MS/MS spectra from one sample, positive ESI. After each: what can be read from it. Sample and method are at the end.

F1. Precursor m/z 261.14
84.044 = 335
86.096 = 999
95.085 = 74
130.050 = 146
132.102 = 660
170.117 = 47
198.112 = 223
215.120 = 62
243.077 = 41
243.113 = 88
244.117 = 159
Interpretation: By mass alone: 132.102 C6H14NO2+, 95.085 C7H11+. No confident formula. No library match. tR 147 s.

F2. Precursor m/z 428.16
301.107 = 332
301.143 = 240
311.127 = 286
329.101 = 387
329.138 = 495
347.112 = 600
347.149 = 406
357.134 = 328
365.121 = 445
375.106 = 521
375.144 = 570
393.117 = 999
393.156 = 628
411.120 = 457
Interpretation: Likely metal adduct ion. tR 218 s.

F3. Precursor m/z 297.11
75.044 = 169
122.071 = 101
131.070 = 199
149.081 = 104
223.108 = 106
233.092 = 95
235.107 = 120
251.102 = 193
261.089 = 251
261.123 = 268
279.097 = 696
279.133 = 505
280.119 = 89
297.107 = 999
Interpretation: By mass alone: 149.081 C6H13O4+, 131.070 C6H11O3+, 122.071 C6H8N3+, 75.044 C3H7O2+. No confident formula. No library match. tR 71 s.

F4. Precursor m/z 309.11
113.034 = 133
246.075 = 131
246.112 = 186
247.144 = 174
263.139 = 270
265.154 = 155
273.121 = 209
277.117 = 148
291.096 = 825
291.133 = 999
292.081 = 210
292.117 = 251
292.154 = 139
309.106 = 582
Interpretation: By mass alone: 113.034 C4H5N2O2+. No confident formula. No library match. tR 177 s.

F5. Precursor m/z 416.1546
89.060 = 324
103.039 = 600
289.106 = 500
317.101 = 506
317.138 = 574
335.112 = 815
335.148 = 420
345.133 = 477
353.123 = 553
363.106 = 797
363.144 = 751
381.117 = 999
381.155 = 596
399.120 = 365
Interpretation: By mass alone: 103.039 C4H7O3+, 89.060 C4H9O2+. No confident formula. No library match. tR 225 s.

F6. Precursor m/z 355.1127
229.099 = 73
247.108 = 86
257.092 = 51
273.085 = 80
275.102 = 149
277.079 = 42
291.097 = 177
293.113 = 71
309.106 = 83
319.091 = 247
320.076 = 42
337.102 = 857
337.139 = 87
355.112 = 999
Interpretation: No confident formula. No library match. tR 56 s.

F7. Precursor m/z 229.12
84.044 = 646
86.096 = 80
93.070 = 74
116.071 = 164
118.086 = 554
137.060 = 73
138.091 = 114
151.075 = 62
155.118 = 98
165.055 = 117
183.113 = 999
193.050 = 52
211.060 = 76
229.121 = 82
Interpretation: By mass alone: 155.118 C8H15N2O+, 151.075 C9H11O2+, 138.091 C8H12NO+, 137.060 C8H9O2+, 118.086 C5H12NO2+, 116.071 C5H10NO2+, 93.070 C7H9+, 86.096 C5H12N+, 84.044 C4H6NO+. No confident formula. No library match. tR 122 s.

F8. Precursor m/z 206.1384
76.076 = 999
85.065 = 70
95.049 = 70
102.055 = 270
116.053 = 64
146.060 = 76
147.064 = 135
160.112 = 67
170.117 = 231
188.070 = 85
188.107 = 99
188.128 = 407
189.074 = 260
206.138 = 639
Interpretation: By mass alone: 102.055 C4H8NO2+, 85.065 C5H9O+, 76.076 C3H10NO+. No confident formula. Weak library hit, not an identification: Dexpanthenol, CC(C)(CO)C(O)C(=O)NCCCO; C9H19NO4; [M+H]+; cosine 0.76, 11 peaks. tR 107 s.

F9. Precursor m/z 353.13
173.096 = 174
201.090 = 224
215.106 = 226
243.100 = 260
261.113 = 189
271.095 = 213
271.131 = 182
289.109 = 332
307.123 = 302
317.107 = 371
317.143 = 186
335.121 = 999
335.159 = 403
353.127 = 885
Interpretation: Likely metal adduct ion. tR 192 s.

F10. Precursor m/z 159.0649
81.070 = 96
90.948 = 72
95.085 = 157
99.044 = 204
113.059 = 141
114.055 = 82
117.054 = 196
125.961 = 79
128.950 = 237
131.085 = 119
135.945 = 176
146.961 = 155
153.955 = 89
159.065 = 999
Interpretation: By mass alone: 117.054 C5H9O3+, 114.055 C5H8NO2+, 113.059 C6H9O2+, 99.044 C5H7O2+, 81.070 C6H9+. No confident formula. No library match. tR 162 s.

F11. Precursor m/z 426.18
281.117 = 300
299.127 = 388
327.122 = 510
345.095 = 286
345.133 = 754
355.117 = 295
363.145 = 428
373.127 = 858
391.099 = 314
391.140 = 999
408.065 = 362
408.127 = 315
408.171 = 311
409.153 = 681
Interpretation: No confident formula. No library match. tR 225 s.

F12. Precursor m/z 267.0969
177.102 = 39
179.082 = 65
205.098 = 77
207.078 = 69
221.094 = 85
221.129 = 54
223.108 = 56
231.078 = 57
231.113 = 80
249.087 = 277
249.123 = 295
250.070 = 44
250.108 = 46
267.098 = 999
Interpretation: No confident formula. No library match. tR 59 s.

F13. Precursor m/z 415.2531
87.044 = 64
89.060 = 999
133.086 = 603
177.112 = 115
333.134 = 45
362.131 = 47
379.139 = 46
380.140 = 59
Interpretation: By mass alone: 89.060 C4H9O2+, 87.044 C4H7O2+. No confident formula. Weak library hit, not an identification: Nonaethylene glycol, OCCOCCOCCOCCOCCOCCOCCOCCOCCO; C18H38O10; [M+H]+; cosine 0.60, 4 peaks. tR 228 s.

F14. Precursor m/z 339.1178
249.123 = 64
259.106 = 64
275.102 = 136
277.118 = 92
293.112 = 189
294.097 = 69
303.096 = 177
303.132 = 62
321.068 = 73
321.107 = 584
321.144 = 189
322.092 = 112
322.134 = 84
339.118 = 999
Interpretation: No confident formula. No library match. tR 70 s.

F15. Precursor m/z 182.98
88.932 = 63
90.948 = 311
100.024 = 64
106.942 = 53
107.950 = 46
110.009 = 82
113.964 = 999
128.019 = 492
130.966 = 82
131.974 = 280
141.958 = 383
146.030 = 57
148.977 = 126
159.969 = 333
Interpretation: Likely inorganic or metal-containing ion. tR 49 s.

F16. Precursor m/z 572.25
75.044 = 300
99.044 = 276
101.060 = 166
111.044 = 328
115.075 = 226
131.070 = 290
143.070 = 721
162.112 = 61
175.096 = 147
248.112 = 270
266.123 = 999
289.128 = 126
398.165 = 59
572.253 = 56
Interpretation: By mass alone: 162.112 C7H16NO3+, 143.070 C7H11O3+, 131.070 C6H11O3+, 115.075 C6H11O2+, 111.044 C6H7O2+, 101.060 C5H9O2+, 99.044 C5H7O2+, 75.044 C3H7O2+. No confident formula. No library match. tR 58 s.

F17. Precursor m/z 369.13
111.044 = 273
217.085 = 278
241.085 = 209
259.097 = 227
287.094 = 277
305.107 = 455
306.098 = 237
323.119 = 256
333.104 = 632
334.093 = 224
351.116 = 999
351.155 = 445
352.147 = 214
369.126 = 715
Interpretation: By mass alone: 111.044 C6H7O2+. No confident formula. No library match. tR 137 s.

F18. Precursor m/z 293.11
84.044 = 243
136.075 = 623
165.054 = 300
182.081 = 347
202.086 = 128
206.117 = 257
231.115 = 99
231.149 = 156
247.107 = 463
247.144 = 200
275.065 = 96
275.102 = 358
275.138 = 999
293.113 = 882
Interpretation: By mass alone: 136.075 C8H10NO+, 84.044 C4H6NO+. No confident formula. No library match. tR 161 s.

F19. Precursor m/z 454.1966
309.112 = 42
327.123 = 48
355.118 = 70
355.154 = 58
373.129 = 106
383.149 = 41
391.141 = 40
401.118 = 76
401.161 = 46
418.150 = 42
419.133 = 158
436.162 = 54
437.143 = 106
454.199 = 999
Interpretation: No confident formula. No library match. tR 218 s.

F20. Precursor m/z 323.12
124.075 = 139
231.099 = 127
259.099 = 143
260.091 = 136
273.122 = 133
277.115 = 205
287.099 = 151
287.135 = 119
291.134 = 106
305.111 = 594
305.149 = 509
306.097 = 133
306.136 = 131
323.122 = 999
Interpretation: By mass alone: 124.075 C7H10NO+. No confident formula. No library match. tR 183 s.

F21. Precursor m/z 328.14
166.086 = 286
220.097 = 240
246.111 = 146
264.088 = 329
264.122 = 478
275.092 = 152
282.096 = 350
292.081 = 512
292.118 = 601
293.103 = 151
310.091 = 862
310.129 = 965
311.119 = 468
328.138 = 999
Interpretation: No confident formula. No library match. tR 90 s.

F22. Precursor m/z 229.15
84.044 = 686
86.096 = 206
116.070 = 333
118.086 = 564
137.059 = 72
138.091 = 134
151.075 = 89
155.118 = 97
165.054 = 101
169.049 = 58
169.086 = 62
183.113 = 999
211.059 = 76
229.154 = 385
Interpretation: By mass alone: 86.096 C5H12N+. No confident formula. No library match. tR 138 s.

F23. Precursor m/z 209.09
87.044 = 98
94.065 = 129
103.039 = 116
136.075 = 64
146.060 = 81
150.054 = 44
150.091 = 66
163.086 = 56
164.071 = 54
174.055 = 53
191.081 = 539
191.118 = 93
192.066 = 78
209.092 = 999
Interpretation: By mass alone: 150.054 C8H8NO2+, 136.075 C8H10NO+, 103.039 C4H7O3+, 94.065 C6H8N+, 87.044 C4H7O2+. No confident formula. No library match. tR 93 s.

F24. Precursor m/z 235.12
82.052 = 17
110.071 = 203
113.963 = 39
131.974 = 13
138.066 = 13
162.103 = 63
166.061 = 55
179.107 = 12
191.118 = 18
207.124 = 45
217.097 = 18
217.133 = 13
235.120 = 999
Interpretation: By mass alone: 162.103 C9H12N3+, 138.066 C6H8N3O+, 110.071 C5H8N3+. No confident formula. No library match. tR 52 s.

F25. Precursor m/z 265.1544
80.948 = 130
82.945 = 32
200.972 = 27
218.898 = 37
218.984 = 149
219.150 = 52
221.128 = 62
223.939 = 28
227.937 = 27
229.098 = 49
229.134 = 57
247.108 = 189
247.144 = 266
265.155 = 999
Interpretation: No confident formula. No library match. tR 42 s.

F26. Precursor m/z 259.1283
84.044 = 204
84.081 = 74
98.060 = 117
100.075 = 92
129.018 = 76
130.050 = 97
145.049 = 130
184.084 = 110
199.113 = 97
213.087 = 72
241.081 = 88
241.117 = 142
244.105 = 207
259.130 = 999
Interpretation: By mass alone: 145.049 C6H9O4+, 130.050 C5H8NO3+, 129.018 C5H5O4+, 100.075 C5H10NO+, 98.060 C5H8NO+, 84.081 C5H10N+, 84.044 C4H6NO+. No confident formula. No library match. tR 53 s.

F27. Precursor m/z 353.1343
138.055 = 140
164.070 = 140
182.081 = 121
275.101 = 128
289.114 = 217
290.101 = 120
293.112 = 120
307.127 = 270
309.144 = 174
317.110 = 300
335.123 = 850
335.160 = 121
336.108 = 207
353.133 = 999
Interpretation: By mass alone: 138.055 C7H8NO2+. No confident formula. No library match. tR 130 s.

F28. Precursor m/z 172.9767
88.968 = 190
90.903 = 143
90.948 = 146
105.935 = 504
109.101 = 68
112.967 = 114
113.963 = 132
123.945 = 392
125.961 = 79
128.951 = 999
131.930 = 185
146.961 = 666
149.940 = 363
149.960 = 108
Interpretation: Likely inorganic or metal-containing ion. tR 50 s.

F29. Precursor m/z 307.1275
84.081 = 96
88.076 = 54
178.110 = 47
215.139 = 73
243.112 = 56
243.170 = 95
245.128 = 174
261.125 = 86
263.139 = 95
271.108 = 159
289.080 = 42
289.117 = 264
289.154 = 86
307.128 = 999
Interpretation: By mass alone: 88.076 C4H10NO+, 84.081 C5H10N+. No confident formula. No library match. tR 153 s.
